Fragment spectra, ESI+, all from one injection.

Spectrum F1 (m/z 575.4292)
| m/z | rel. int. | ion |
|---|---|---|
| 575.4280 | 100 | C33H60NaO6+ precursor |
| 271.1917 | 21 |  |
| 181.0842 | 19 | C8H14NaO3+ |
| 137.0577 | 18 | C6H10NaO2+ |
| 193.0829 | 16 | C9H14NaO3+ |
| 197.0779 | 16 | C8H14NaO4+ |
| 123.0788 | 15 |  |
| 123.0439 | 15 |  |
| 329.1577 | 15 |  |
| 95.0855 | 14 | C7H11+ |
| 124.0840 | 12 |  |
| 97.0658 | 12 |  |
| 237.1114 | 12 |  |
| 573.4268 | 11 |  |
| 99.0445 | 11 | C5H7O2+ |
| 121.1015 | 11 | C9H13+ |
| 211.0923 | 11 |  |
| 295.1525 | 10 |  |
| 217.1062 | 10 | C10H17O5+ |
| 195.0995 | 10 | C9H16NaO3+ |
| 573.4795 | 10 |  |
| 109.0654 | 10 | C7H9O+ |
Tentative composition C33H60NaO6+. A better scan would help confirm this. Estimated probability 0.81. Retention 11.1 min.

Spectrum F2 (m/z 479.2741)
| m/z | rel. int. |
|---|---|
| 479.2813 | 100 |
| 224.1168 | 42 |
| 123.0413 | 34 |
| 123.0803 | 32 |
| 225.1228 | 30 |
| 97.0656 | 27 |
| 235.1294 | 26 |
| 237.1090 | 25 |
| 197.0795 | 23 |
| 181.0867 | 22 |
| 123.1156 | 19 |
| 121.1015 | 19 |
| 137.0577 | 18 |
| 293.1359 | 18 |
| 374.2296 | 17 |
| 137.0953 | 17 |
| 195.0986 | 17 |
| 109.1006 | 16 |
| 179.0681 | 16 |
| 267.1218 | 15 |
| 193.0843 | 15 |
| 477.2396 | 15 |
Low-mass fragments fit 121.1015 C9H13+, 109.1006 C8H13+. Retention 11.2 min.

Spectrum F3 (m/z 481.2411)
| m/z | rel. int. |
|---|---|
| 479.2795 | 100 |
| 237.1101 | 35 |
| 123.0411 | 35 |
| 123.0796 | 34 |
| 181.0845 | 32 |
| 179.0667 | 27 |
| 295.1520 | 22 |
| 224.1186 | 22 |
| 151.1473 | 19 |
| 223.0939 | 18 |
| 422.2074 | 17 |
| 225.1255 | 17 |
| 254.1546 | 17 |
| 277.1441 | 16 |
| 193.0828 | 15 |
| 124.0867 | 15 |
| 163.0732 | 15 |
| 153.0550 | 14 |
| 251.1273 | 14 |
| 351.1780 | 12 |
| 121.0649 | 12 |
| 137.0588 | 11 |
Low-mass fragments fit 153.0550 C8H9O3+, 151.1473 C11H19+, 121.0649 C8H9O+. Retention 11.2 min.

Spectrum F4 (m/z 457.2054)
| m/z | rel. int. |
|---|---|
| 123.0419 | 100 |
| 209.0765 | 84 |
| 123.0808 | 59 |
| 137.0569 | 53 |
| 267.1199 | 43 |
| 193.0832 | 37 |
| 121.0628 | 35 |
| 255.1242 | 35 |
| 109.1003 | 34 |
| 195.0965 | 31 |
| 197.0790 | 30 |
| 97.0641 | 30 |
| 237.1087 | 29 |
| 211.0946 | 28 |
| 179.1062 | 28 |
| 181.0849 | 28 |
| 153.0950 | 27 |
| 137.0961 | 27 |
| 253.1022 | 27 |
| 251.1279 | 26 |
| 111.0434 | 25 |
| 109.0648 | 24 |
Low-mass fragments fit 137.0961 C9H13O+, 109.1003 C8H13+, 109.0648 C7H9O+. Retention 11.2 min.

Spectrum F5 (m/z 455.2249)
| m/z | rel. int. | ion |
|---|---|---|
| 209.0777 | 100 |  |
| 123.0414 | 87 |  |
| 237.1102 | 79 |  |
| 455.2259 | 54 | C21H36NaO9+ precursor |
| 123.0796 | 50 |  |
| 179.0691 | 48 | C10H11O3+ |
| 137.0579 | 48 | C6H10NaO2+ |
| 181.0839 | 47 | C8H14NaO3+ |
| 193.0841 | 44 | C9H14NaO3+ |
| 267.1222 | 41 | C14H19O5+ |
| 121.0631 | 39 | C6H10NaO+ |
| 179.1063 | 37 | C11H15O2+ |
| 123.1160 | 35 | C9H15+ |
| 137.0948 | 32 |  |
| 124.0852 | 31 |  |
| 283.1128 | 31 |  |
| 99.0448 | 30 | C5H7O2+ |
| 165.0535 | 30 | C9H9O3+ |
| 253.1040 | 29 | C11H18NaO5+ |
| 197.0766 | 29 |  |
| 139.0746 | 29 | C8H11O2+ |
| 195.1004 | 28 | C11H15O3+ |
Likely formula C21H36O9 ([M+Na]+, ion C21H36NaO9+). A better scan would help confirm this. Estimated probability 0.84. Retention 11.2 min.

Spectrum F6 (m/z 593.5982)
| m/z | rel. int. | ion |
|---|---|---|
| 310.3110 | 100 | C20H40NO+ |
| 327.3367 | 30 | C20H43N2O+ |
| 309.3272 | 19 | C20H41N2+ |
| 311.3143 | 19 |  |
| 328.3403 | 6 |  |
| 593.5991 | 6 | C38H77N2O2+ precursor |
| 323.1478 | 3 |  |
| 312.3169 | 2 |  |
| 123.0420 | 2 |  |
| 295.1506 | 2 |  |
| 338.3426 | 2 |  |
[M+H]+ of C38H76N2O2; probably CCCCCCCCCCCCCCCCCC(=O)NCCNC(=O)CCCCCCCCCCCCCCCCC or a near isomer. Class: Fatty Acyls. Estimated probability 0.74. Retention 11.3 min.
Chance of each structure for C38H76N2O2 [M+H]+: CCCCCCCCCCCCCCCCCC(=O)NCCNC(=O)CCCCCCCCCCCCCCCCC 0.74; something else 0.26

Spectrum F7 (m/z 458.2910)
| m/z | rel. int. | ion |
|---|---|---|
| 167.9928 | 100 |  |
| 458.2883 | 41 | C27H40NO5+ precursor |
| 456.3265 | 27 |  |
| 123.0413 | 25 |  |
| 109.1009 | 18 | C8H13+ |
| 123.1177 | 17 |  |
| 123.0803 | 16 |  |
| 346.1645 | 14 | C19H24NO5+ |
| 153.0911 | 13 | C9H13O2+ |
| 137.1329 | 12 | C10H17+ |
| 255.1188 | 12 |  |
| 267.1191 | 11 |  |
| 137.0574 | 11 |  |
| 269.1353 | 11 |  |
| 113.0599 | 11 | C6H9O2+ |
| 121.1000 | 11 | C9H13+ |
| 95.0847 | 10 | C7H11+ |
| 197.0800 | 10 | C10H13O4+ |
| 209.0788 | 10 |  |
| 165.0518 | 10 |  |
| 181.0833 | 10 |  |
| 193.0852 | 10 | C11H13O3+ |
Tentative composition C27H40NO5+. The call may need more than this one scan. Estimated probability 0.59. Retention 11.3 min.

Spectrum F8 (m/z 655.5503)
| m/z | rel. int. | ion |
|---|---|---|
| 383.3170 | 100 | C23H43O4+ |
| 381.3001 | 70 | C23H41O4+ |
| 549.4891 | 45 | C35H65O4+ |
| 355.2849 | 44 | C21H39O4+ |
| 123.0414 | 24 |  |
| 550.4903 | 23 |  |
| 237.1091 | 22 |  |
| 384.3197 | 22 |  |
| 382.3038 | 19 |  |
| 95.0856 | 19 | C7H11+ |
| 209.0790 | 19 |  |
| 565.4857 | 16 |  |
| 181.0822 | 16 |  |
| 323.1452 | 16 |  |
| 295.1528 | 15 | C16H23O5+ |
| 311.1452 | 14 |  |
| 123.1174 | 14 | C9H15+ |
| 397.2948 | 13 | C23H41O5+ |
| 341.1569 | 13 |  |
| 409.3331 | 12 |  |
| 197.0788 | 11 |  |
| 251.1254 | 11 |  |
Tentative composition C39H75O7+. Retention 11.5 min.

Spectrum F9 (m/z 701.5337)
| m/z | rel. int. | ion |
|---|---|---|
| 701.5345 | 100 | C41H74NaO7+ precursor |
| 275.1996 | 28 | C18H27O2+ |
| 293.2097 | 16 |  |
| 303.2326 | 14 | C20H31O2+ |
| 419.2781 | 12 |  |
| 409.3295 | 11 |  |
| 123.0414 | 10 |  |
| 613.4772 | 10 | C37H66NaO5+ (loss of C4H8O2) |
| 137.0577 | 10 | C6H10NaO2+ |
| 209.0782 | 9 |  |
| 381.2975 | 9 |  |
| 699.5197 | 8 |  |
| 247.2043 | 8 | C17H27O+ |
| 237.1126 | 8 |  |
| 323.1481 | 7 | C17H23O6+ |
| 276.2062 | 6 |  |
| 385.1818 | 6 |  |
| 197.0775 | 6 | C8H14NaO4+ |
| 615.4992 | 6 | C39H67O5+ (loss of C2H7NaO2) |
| 331.2624 | 6 | C22H35O2+ |
| 329.1581 | 6 |  |
| 179.1457 | 6 |  |
Tentative composition C41H74NaO7+. Retention 11.5 min.

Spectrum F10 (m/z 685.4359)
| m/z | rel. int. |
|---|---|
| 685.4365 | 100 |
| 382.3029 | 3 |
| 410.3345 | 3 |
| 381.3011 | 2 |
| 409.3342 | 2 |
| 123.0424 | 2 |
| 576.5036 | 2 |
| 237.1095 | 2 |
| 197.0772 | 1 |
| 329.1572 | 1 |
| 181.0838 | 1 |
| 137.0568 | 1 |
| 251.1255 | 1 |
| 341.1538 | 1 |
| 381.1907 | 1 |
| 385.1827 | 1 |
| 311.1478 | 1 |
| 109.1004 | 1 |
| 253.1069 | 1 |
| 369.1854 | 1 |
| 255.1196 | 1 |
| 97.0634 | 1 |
Tentative composition C42H63NaO4P+. Another ion of the same compound would help confirm this. Retention 11.5 min.

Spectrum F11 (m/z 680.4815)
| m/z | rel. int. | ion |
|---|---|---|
| 495.2670 | 100 | C30H40O4P+ |
| 551.3300 | 99 | C34H48O4P+ |
| 607.3922 | 81 | C38H56O4P+ (loss of C4H11N) |
| 663.4548 | 60 | C42H64O4P+ (loss of NH3) |
| 608.3953 | 35 |  |
| 552.3317 | 30 |  |
| 496.2703 | 30 |  |
| 664.4574 | 27 |  |
| 409.3301 | 23 |  |
| 381.3015 | 20 |  |
| 439.2032 | 20 | C26H32O4P+ |
| 609.3966 | 13 |  |
| 553.3386 | 11 |  |
| 575.5034 | 9 |  |
| 677.5329 | 9 |  |
| 665.4611 | 7 |  |
| 383.3151 | 7 |  |
| 497.2778 | 6 | C30H42O4P+ |
| 440.2016 | 6 |  |
| 382.3044 | 6 |  |
| 410.3340 | 6 |  |
| 576.5117 | 4 | C40H66NO+ |
Likely Tris(2,4-di-tert-butylphenyl)phosphate, CC(C)(C)c1ccc(OP(=O)(Oc2ccc(C(C)(C)C)cc2C(C)(C)C)Oc2ccc(C(C)(C)C)cc2C(C)(C)C)c(C(C)(C)C)c1 (C42H63O4P, [M+NH4]+). Class: Organic phosphoric acids and derivatives. Estimated probability 0.79. Retention 11.6 min.
Chance of each structure for C42H63O4P [M+NH4]+: Tris(2,4-di-tert-butylphenyl)phosphate, CC(C)(C)c1ccc(OP(=O)(Oc2ccc(C(C)(C)C)cc2C(C)(C)C)Oc2ccc(C(C)(C)C)cc2C(C)(C)C)c(C(C)(C)C)c1 0.79; something else 0.21

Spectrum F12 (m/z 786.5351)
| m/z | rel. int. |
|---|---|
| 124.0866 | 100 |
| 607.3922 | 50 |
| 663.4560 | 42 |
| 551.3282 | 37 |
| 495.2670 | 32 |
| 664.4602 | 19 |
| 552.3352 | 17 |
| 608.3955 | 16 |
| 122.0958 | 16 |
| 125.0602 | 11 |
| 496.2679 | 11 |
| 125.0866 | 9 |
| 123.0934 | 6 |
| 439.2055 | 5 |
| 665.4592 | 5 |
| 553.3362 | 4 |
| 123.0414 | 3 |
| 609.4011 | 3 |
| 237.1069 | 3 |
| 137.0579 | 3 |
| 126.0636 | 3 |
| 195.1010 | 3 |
Low-mass fragments fit 125.0602 C7H9O2+, 124.0866 C6H10N3+, 122.0958 C8H12N+. Retention 11.6 min.

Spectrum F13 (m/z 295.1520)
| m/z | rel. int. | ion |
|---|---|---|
| 237.1086 | 100 |  |
| 179.0663 | 85 | C5H11N2O5+ |
| 123.0795 | 52 |  |
| 123.0411 | 36 |  |
| 235.0911 | 31 | C8H15N2O6+ (loss of C3H8O) |
| 109.1013 | 22 | C8H13+ |
| 195.0985 | 22 |  |
| 137.0594 | 18 | C8H9O2+ |
| 293.1296 | 18 |  |
| 111.0443 | 17 | C6H7O2+ |
| 295.1513 | 15 | C11H23N2O7+ precursor |
| 151.1097 | 15 |  |
| 95.0863 | 15 | C7H11+ |
| 97.0655 | 15 | C6H9O+ |
| 121.0999 | 15 |  |
| 123.1170 | 14 | C9H15+ |
| 235.1330 | 13 |  |
| 238.1139 | 13 |  |
| 180.0711 | 12 |  |
| 137.0957 | 12 | C9H13O+ |
| 221.1131 | 11 | C8H17N2O5+ (loss of C3H6O2) |
| 107.0871 | 11 |  |
Tentative composition C11H23N2O7+. The call may need more than this one scan. Estimated probability 0.65. Retention 11.6 min.
Chance of each structure for C11H22N2O7 [M+H]+: NCCCC(NCC(=O)C(O)C(O)C(O)CO)C(=O)O 0.10; NC(CCCNCC(=O)C(O)C(O)C(O)CO)C(=O)O (in silico) 0.04; something else 0.86

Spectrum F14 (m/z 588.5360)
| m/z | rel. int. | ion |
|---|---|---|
| 306.2799 | 100 | C20H36NO+ |
| 308.2953 | 59 | C20H38NO+ |
| 324.2906 | 23 | C20H38NO2+ |
| 307.2831 | 19 |  |
| 310.3098 | 19 | C20H40NO+ |
| 326.3051 | 19 | C20H40NO2+ |
| 558.0148 | 17 |  |
| 309.2971 | 16 |  |
| 329.1544 | 15 |  |
| 197.0787 | 12 |  |
| 137.0571 | 11 |  |
| 123.0400 | 11 |  |
| 195.1000 | 10 |  |
| 123.0817 | 10 |  |
| 586.0477 | 8 |  |
| 255.1201 | 7 |  |
| 209.0778 | 7 |  |
| 237.1098 | 6 |  |
| 193.0858 | 6 | C11H13O3+ |
| 323.1455 | 6 |  |
| 97.0648 | 6 | C6H9O+ |
| 179.0660 | 6 |  |
Tentative composition C38H70NO3+. Estimated probability 0.58. Retention 11.7 min.
Chance of each structure for C38H69NO3 [M+H]+: CCCCCC=CCC=CCCCCCCCC(=O)NCCOC(=O)CCCCCCCC=CCCCCCCCC (in silico) 0.18; something else 0.82

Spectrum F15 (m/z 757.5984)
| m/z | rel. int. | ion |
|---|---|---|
| 331.2635 | 100 | C22H35O2+ |
| 757.5986 | 63 | C47H81O7+ precursor |
| 332.2676 | 29 |  |
| 179.1434 | 15 | C12H19O+ |
| 409.3323 | 12 | C25H45O4+ |
| 123.0414 | 11 |  |
| 303.2325 | 10 | C20H31O2+ |
| 333.2724 | 8 |  |
| 303.2696 | 7 |  |
| 475.3383 | 6 | C29H47O5+ |
| 387.2923 | 6 |  |
| 209.0779 | 6 |  |
| 755.5798 | 6 |  |
| 197.0800 | 5 | C10H13O4+ |
| 193.0844 | 5 |  |
| 267.1208 | 5 | C14H19O5+ |
| 255.1177 | 5 | C20H15+ |
| 381.1933 | 4 |  |
| 237.1078 | 4 |  |
| 441.2096 | 4 |  |
| 311.1469 | 4 |  |
| 410.3391 | 4 |  |
Tentative composition C47H81O7+. Estimated probability 0.60. Retention 11.7 min.
Chance of each structure for C47H80O7 [M+H]+: CCCCCc1oc(CCCCCCCCCCC(=O)OCC(CO)OC(=O)CCCCCCCCCCc2oc(CCCCC)c(C)c2C)c(C)c1C 0.28; something else 0.72

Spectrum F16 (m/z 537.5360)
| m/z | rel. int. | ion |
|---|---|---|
| 282.2795 | 100 | C18H36NO+ |
| 299.3054 | 23 | C18H39N2O+ |
| 283.2824 | 22 |  |
| 281.2955 | 17 | C18H37N2+ |
| 300.3096 | 4 |  |
| 537.5348 | 3 | C34H69N2O2+ precursor |
| 284.2863 | 3 |  |
Tentatively N-[2-(hexadecanoylamino)ethyl]hexadecanamide, CCCCCCCCCCCCCCCC(=O)NCCNC(=O)CCCCCCCCCCCCCCC or a related isomer (C34H68N2O2, [M+H]+). Class: Fatty Acyls. Estimated probability 0.68. Retention 11.8 min.
Chance of each structure for C34H68N2O2 [M+H]+: N-[2-(hexadecanoylamino)ethyl]hexadecanamide, CCCCCCCCCCCCCCCC(=O)NCCNC(=O)CCCCCCCCCCCCCCC 0.68; something else 0.32

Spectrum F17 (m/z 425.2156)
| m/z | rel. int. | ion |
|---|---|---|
| 237.1095 | 100 |  |
| 181.0835 | 60 | C8H14NaO3+ |
| 123.0416 | 55 |  |
| 179.0681 | 34 | C8H12NaO3+ |
| 109.0999 | 33 |  |
| 123.0790 | 29 |  |
| 209.0785 | 26 |  |
| 295.1506 | 26 | C14H24NaO5+ |
| 193.0813 | 24 |  |
| 235.1305 | 24 | C12H20NaO3+ |
| 423.2062 | 23 |  |
| 253.1037 | 23 | C11H18NaO5+ |
| 135.1161 | 22 | C10H15+ |
| 223.0931 | 21 | C10H16NaO4+ |
| 251.1258 | 21 | C12H20NaO4+ |
| 267.1187 | 19 | C12H20NaO5+ |
| 151.0749 | 18 | C9H11O2+ |
| 195.1007 | 18 | C11H15O3+ |
| 251.0897 | 17 | C11H16NaO5+ |
| 179.1045 | 17 | C9H16NaO2+ |
| 139.0748 | 16 | C8H11O2+ |
| 177.0911 | 15 | C11H13O2+ |
Likely formula C20H34O8 ([M+Na]+, ion C20H34NaO8+). Estimated probability 0.87. Retention 11.8 min.

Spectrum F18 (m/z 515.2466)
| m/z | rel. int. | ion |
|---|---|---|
| 123.0419 | 100 |  |
| 181.0839 | 50 | C6H9N6O+ |
| 237.1089 | 45 |  |
| 137.0575 | 38 |  |
| 267.1182 | 34 |  |
| 195.0999 | 32 | C9H13N3O2+• |
| 197.0799 | 32 | C10H13O4+ |
| 123.0805 | 30 |  |
| 179.1037 | 29 | C7H11N6+ |
| 311.1435 | 25 | C11H23N2O8+ |
| 211.0943 | 25 | C7H11N6O2+ |
| 179.0682 | 24 |  |
| 209.0769 | 24 |  |
| 295.1529 | 21 | C16H23O5+ |
| 283.1128 | 20 |  |
| 165.0514 | 19 |  |
| 515.2440 | 17 | C21H35N6O9+ precursor |
| 155.0659 | 16 | C3H11N2O5+ |
| 255.1181 | 16 |  |
| 198.0813 | 16 |  |
| 124.0444 | 15 |  |
| 239.0902 | 15 | C12H15O5+ |
Tentative composition C21H35N6O9+. The call may need more than this one scan. Estimated probability 0.72. Retention 12.0 min.

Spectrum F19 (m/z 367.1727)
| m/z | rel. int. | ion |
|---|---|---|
| 237.1095 | 100 |  |
| 179.0670 | 73 | C8H12NaO3+ |
| 209.0782 | 47 |  |
| 123.0411 | 38 |  |
| 235.1316 | 32 | C14H19O3+ |
| 193.0818 | 27 |  |
| 183.0621 | 25 | C7H12NaO4+ |
| 367.1730 | 21 | C17H28NaO7+ precursor |
| 195.0981 | 21 | C9H16NaO3+ |
| 121.0627 | 21 | C6H10NaO+ |
| 181.0840 | 19 | C8H14NaO3+ |
| 223.0969 | 19 | C12H15O4+ |
| 365.1932 | 19 |  |
| 309.1653 | 19 | C15H26NaO5+ (loss of C2H2O2) |
| 295.1509 | 16 | C14H24NaO5+ (loss of C3H4O2) |
| 177.0907 | 15 | C11H13O2+ |
| 365.1578 | 15 |  |
| 307.1528 | 15 |  |
| 238.1141 | 14 |  |
| 165.0524 | 13 | C7H10NaO3+ |
| 251.1266 | 13 | C14H19O4+ |
| 235.0946 | 13 | C11H16NaO4+ |
Tentative composition C17H28NaO7+. A better scan would help confirm this. Estimated probability 0.63. Retention 12.0 min.

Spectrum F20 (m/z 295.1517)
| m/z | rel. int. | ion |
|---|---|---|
| 237.1096 | 100 |  |
| 179.0676 | 87 | C8H12NaO3+ |
| 235.0929 | 22 | C11H16NaO4+ (loss of C3H8O) |
| 123.0420 | 21 |  |
| 295.1522 | 21 | C14H24NaO5+ precursor |
| 195.1000 | 20 | C9H16NaO3+ |
| 235.1310 | 18 | C12H20NaO3+ (loss of C2H4O2) |
| 121.1021 | 18 |  |
| 181.0811 | 14 |  |
| 293.1715 | 13 |  |
| 137.0962 | 13 | C9H13O+ |
| 293.1381 | 12 |  |
| 238.1135 | 10 |  |
| 180.0717 | 10 |  |
| 165.0893 | 9 | C8H14NaO2+ |
| 123.0799 | 8 |  |
| 221.1172 | 8 | C13H17O3+ (loss of CH7NaO2) |
| 119.0872 | 7 |  |
| 179.1057 | 7 | C11H15O2+ |
| 93.0697 | 6 | C7H9+ |
| 133.1000 | 6 | C10H13+ |
| 163.0719 | 5 | C8H12NaO2+ |
Tentative composition C14H24NaO5+. Estimated probability 0.80. Retention 12.2 min.
Chance of each structure for C14H24O5 [M+Na]+: 1,2-bis[(4S)-2,2-dimethyl-1,3-dioxolan-4-yl]but-3-en-2-ol, C=CC(O)(CC1COC(C)(C)O1)C1COC(C)(C)O1 0.16; something else 0.84

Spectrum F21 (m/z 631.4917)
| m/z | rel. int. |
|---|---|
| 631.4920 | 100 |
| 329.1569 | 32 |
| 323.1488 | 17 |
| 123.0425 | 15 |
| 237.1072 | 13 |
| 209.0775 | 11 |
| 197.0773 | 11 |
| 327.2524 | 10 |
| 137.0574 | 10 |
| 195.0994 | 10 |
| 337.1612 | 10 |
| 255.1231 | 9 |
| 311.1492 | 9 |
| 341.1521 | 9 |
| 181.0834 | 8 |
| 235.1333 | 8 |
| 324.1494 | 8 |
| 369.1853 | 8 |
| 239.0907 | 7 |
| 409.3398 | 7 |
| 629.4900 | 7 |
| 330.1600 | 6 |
Tentative composition C37H68NaO6+. A better scan would help confirm this. Retention 12.2 min.

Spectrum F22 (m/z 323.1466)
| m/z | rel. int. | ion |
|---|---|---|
| 323.1469 | 100 | C15H24NaO6+ precursor |
| 265.1040 | 61 | C12H18NaO5+ (loss of C3H6O) |
| 235.1307 | 38 | C12H20NaO3+ (loss of C3H4O3) |
| 193.0846 | 27 | C11H13O3+ |
| 263.1595 | 25 |  |
| 179.0669 | 22 | C8H12NaO3+ |
| 321.1272 | 21 |  |
| 123.0413 | 21 |  |
| 191.0685 | 19 | C9H12NaO3+ |
| 267.1210 | 19 |  |
| 321.2038 | 18 |  |
| 321.1698 | 18 |  |
| 177.0855 | 16 |  |
| 265.1727 | 12 |  |
| 121.0636 | 11 |  |
| 205.0845 | 11 | C12H13O3+ |
| 277.1432 | 10 |  |
| 123.0804 | 10 |  |
| 195.0968 | 9 |  |
| 219.0978 | 9 | C11H16NaO3+ |
| 236.1310 | 9 |  |
| 153.0510 | 9 | C6H10NaO3+ |
Likely formula C15H24O6 ([M+Na]+, ion C15H24NaO6+). A better scan would help confirm this. Estimated probability 0.80. Retention 12.4 min.

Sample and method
Source given for the study: food metagenome
Acquired on: maXis
Preparation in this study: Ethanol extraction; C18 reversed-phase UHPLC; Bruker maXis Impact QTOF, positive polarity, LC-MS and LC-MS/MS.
Food: Meat empanada
Extract: ethanol
Setting: Amazon food
Method: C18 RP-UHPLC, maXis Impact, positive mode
Material: food
Dataset: UrbanizationGradient Foods
